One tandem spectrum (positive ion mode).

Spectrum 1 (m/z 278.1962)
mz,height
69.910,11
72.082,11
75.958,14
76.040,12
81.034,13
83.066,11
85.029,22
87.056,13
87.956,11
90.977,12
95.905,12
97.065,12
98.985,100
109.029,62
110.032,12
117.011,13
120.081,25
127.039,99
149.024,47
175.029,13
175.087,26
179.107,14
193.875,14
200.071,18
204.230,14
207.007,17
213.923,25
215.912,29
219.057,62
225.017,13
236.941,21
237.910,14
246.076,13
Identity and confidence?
Fragments with one fitting formula: 87.056 C3H7N2O+. Observed at 0.9 min.

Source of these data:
Species: Homo sapiens
MS platform: Q Exactive
Study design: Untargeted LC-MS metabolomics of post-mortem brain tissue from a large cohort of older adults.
Sample: material: brain tissue
Title: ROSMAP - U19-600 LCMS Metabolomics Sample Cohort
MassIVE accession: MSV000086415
